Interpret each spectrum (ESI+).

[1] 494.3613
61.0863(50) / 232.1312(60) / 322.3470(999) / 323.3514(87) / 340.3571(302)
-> Probably LPE O-20:1, C25H52NO6P, as [M+H]+. Confidence 0.77. RT 989 s.
Peak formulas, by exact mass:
340.3571 = C22H46NO+ loss of C3H7O5P
322.3470 = C22H44N+ loss of C3H9O6P

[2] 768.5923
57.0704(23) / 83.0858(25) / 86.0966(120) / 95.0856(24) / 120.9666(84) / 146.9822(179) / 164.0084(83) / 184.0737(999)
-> Ion formula probably C44H83NO7P+. Confidence 0.85. RT 995 s.
Peak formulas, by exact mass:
184.0737 = C5H15NO4P+
86.0966 = C5H12N+

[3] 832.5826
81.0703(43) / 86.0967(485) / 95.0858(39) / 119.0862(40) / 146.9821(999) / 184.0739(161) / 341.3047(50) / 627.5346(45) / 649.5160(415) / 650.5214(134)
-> C46H84NNaO8P+; most likely C46H84NO8P as [M+Na]+. No structure assigned. Confidence 0.82. RT 997 s.
Peak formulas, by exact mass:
341.3047 = C21H41O3+
146.9821 = C2H5NaO4P+
119.0862 = C9H11+
86.0967 = C5H12N+
81.0703 = C6H9+

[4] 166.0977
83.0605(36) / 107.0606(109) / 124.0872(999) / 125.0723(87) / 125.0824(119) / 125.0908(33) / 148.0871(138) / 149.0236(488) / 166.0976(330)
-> C8H12N3O+; most likely C8H11N3O as [M+H]+. No structure assigned. Confidence 0.86. RT 998 s.
Peak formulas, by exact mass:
166.0976 = C8H12N3O+ precursor
148.0871 = C8H10N3+ loss of H2O
124.0872 = C6H10N3+ loss of C2H2O
107.0606 = C6H7N2+ loss of C2H5NO
Possible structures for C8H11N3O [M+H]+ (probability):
9% N-(2,5-dimethylpyrimidin-4-yl)acetamide, CC(=O)Nc1nc(C)ncc1C (in silico)
4% CC(=O)Nc1cnc(C)nc1C (in silico)
4% CC(=O)Nc1nc(C)cnc1C (in silico)
83% not listed

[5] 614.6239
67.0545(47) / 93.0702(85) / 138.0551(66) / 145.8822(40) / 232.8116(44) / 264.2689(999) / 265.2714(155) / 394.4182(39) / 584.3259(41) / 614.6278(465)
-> Tentative formulas, best first: C42H80NO+, score 0.49. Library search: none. RT 999 s.

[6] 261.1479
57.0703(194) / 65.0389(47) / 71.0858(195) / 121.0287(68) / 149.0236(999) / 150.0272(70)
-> [M+H-H2O]+ of C16H22O4; best candidate, uncertain: MEHP, CCCCC(CC)COC(=O)c1ccccc1C(=O)O. Confidence 0.65. RT 1000 s.
Peak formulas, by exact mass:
149.0236 = C8H5O3+ loss of C8H16
121.0287 = C7H5O2+ loss of C9H16O
71.0858 = C5H11+ loss of C11H10O3
65.0389 = C5H5+ loss of C11H16O3
57.0703 = C4H9+
Possible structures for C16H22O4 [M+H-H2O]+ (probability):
65% MEHP, CCCCC(CC)COC(=O)c1ccccc1C(=O)O
9% Octyl hydrogen phthalate, CCCCCCCCOC(=O)c1ccccc1C(=O)O
26% not listed

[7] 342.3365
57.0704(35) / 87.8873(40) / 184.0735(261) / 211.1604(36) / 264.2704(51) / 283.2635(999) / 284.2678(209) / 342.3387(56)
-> Tentatively hexadecanoylcholine, CCCCCCCCCCCCCCCC(=O)OCC[N+](C)(C)C or a related isomer (C21H44NO2, [M]+). Confidence 0.65. RT 1002 s.
Peak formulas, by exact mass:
342.3387 = C21H44NO2+ precursor
283.2635 = C18H35O2+ loss of C3H9N
Possible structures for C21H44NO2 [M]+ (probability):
65% hexadecanoylcholine, CCCCCCCCCCCCCCCC(=O)OCC[N+](C)(C)C
35% not listed

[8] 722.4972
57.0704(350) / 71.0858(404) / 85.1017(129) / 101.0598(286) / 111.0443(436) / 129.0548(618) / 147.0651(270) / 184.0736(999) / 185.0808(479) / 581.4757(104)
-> Ion formula probably C37H73NO10P+. Confidence 0.71. RT 1017 s.
Peak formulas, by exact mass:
185.0808 = C9H13O4+
184.0736 = C5H15NO4P+
147.0651 = C6H11O4+
129.0548 = C6H9O3+
111.0443 = C6H7O2+
101.0598 = C5H9O2+
85.1017 = C6H13+
71.0858 = C5H11+
57.0704 = C4H9+

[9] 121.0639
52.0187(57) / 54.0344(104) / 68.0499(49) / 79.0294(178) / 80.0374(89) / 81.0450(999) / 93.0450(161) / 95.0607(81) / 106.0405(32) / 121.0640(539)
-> Formula: undetermined. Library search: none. RT 1023 s.

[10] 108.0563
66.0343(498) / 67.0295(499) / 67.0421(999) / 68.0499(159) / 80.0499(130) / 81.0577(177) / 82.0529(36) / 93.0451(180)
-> Ion formula probably C5H6N3+. Confidence 0.83. RT 1025 s.
Peak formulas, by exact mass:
68.0499 = C4H6N+ loss of CN2
67.0295 = C3H3N2+ loss of C2H3N
66.0343 = C4H4N+ loss of CH2N2

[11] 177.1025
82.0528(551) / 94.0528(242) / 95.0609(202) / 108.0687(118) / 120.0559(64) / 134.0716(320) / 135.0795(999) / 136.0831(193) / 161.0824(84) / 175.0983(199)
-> Formula: undetermined. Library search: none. RT 1032 s.

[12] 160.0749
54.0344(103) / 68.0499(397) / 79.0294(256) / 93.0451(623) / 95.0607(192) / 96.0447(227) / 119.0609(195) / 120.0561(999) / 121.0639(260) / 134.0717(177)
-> Formula: undetermined. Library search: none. RT 1032 s.

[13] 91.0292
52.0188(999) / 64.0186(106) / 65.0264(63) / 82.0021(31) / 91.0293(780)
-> Ion formula probably C5H3N2+. Possibly formed in the source. Confidence 0.86. RT 1036 s.
Peak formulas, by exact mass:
91.0293 = C5H3N2+ precursor
64.0186 = C4H2N+ loss of HCN
52.0188 = C3H2N+ loss of C2HN

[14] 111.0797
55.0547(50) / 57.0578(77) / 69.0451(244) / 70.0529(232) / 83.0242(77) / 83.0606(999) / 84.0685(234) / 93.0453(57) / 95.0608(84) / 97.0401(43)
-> Neutral losses: HCN to 84.0685. Formula: undetermined. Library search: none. RT 1038 s.

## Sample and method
This injection: method: positive mode, data-dependent MS2, Q Exactive; run type: pooled QC
Project: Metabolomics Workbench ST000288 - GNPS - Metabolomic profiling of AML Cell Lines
